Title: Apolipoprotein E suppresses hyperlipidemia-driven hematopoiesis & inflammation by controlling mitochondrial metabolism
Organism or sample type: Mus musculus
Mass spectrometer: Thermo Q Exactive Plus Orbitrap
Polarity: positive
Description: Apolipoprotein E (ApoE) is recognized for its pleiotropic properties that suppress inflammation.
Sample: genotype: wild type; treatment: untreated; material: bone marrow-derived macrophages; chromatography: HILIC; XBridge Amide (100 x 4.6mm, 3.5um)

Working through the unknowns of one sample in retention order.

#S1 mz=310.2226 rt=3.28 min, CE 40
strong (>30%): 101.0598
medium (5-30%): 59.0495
Ion C14H32NO6+, likely [M+NH4]+ of C14H28O6; structure open. Confidence 0.99.
Peaks:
  59.0495: C3H7O+
  101.0598: C5H9O2+

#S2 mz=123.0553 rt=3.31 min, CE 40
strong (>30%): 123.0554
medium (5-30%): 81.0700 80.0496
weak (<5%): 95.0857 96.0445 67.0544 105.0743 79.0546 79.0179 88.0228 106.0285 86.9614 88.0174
Ion formula C6H7N2O+; adduct and structure open. The spectrum may be mixed.

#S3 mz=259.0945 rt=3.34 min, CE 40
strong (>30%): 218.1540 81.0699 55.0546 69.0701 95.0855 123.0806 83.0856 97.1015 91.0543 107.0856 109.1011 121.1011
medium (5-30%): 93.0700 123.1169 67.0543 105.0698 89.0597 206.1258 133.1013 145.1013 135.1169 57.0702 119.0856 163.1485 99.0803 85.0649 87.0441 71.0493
Best ion formula, uncertain: C13H16NaO4+. This spectrum alone may not be enough to confirm it. Confidence 0.54. The spectrum may be mixed.
Peaks:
  55.0546: C4H7+
  57.0702: C4H9+
  67.0543: C5H7+
  69.0701: C5H9+
  71.0493: C4H7O+
  81.0699: C6H9+
  83.0856: C6H11+
  85.0649: C5H9O+
  87.0441: C4H7O2+
  89.0597: C4H9O2+
  91.0543: C7H7+
  93.0700: C7H9+
  95.0855: C7H11+
  97.1015: C7H13+
  99.0803: C6H11O+
  105.0698: C8H9+
  107.0856: C8H11+
  109.1011: C8H13+
  119.0856: C9H11+
  121.1011: C9H13+
  123.0806: C8H11O+
  123.1169: C9H15+
  133.1013: C10H13+
  135.1169: C10H15+
  145.1013: C11H13+

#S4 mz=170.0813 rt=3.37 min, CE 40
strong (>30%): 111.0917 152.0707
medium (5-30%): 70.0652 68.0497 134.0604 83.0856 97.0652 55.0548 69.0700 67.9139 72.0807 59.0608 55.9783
Ion C8H12NO3+, likely [M+H]+ of C8H11NO3; structure open. Confidence 0.95. The spectrum may be mixed.
Peaks:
  55.0548: C4H7+
  68.0497: C4H6N+
  69.0700: C5H9+
  70.0652: C4H8N+
  72.0807: C4H10N+
  83.0856: C6H11+
  97.0652: C6H9O+
  134.0604: C8H8NO+
  152.0707: C8H10NO2+
Ranked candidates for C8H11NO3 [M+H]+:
  pyridoxine, Cc1ncc(CO)c(CO)c1O 0.29
  Norepinephrine, NCC(O)c1ccc(O)c(O)c1 0.04
  other 0.67

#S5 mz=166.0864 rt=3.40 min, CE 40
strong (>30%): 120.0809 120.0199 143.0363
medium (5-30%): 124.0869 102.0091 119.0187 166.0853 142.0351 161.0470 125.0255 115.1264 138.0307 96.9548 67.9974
Precursor loses CH2O2 to 120.0809. Small ions: 124.0869 C6H10N3+, 120.0809 C8H10N+. Commonly read as 120.0809 (phenylalanine immonium), though other structures fit. The spectrum may be mixed.

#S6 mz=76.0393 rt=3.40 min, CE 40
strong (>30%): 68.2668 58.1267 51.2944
Best ion formula, uncertain: C2H6NO2+. This scan alone may not settle the call. Much of the strong signal is not assigned to this ion.

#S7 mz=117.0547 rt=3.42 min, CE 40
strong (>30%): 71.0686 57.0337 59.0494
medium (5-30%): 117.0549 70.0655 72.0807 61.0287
Precursor loses C2H4O2 to 57.0337. Small ions: 61.0287 C2H5O2+, 59.0494 C3H7O+, 57.0337 C3H5O+. The spectrum may be mixed.

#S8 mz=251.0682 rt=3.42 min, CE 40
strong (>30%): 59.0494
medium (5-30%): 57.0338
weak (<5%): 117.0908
Ranked ion formulas (unconfirmed): C9H16O6P+ 0.59; C11H16KO4+ 0.08. The first would be C9H15O6P as [M+H]+. Assuming C9H16O6P+: fragments: 59.0494 C3H7O+, 57.0338 C3H5O+.

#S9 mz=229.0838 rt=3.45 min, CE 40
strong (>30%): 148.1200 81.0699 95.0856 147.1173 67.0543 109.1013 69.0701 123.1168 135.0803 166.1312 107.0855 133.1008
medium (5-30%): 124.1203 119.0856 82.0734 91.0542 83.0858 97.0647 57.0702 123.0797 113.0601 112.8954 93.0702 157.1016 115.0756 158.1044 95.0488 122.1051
Best ion formula, uncertain: C12H14NaO3+. Confidence 0.76. The spectrum may be mixed.
Peaks:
  57.0702: C4H9+
  67.0543: C5H7+
  69.0701: C5H9+
  81.0699: C6H9+
  83.0858: C6H11+
  91.0542: C7H7+
  93.0702: C7H9+
  95.0488: C6H7O+
  95.0856: C7H11+
  97.0647: C6H9O+
  107.0855: C8H11+
  109.1013: C8H13+
  113.0601: C6H9O2+
  115.0756: C6H11O2+
  119.0856: C9H11+
  123.0797: C8H11O+
  133.1008: C10H13+
  135.0803: C9H11O+

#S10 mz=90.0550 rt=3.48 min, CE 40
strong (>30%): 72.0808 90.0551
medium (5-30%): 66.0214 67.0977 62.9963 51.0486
Best ion formula, uncertain: C3H8NO2+. Much of the strong signal is not assigned to this ion.

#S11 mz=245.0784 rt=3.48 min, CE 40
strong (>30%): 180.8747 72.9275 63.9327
Best ion formula, uncertain: C12H14NaO4+. This scan alone may not settle the call. The spectrum may be mixed.

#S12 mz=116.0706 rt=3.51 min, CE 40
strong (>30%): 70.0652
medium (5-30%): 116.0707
[M+H]+ of C5H9NO2; probably Proline, O=C(O)C1CCCN1 or a near isomer. Likely class: Carboxylic acids and derivatives. Confidence 0.84.
Peaks:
  70.0652: C4H8N+
  116.0707: C5H10NO2+ (precursor)
Ranked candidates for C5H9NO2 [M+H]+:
  Proline, O=C(O)C1CCCN1 0.49
  other 0.51

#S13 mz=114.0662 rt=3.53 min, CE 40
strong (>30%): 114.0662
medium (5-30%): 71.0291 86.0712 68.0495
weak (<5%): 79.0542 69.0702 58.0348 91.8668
Ion C4H8N3O+, likely [M+H]+ of C4H7N3O; structure open.

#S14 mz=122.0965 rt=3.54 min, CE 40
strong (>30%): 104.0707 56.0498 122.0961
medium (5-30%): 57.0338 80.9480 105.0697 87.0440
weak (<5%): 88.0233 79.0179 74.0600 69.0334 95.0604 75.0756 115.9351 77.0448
Ion formula C8H12N+; adduct and structure open. The spectrum may be mixed.

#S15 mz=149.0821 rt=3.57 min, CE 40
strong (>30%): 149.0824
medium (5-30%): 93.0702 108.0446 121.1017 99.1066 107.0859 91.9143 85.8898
Best ion formula, uncertain: C7H9N4+.
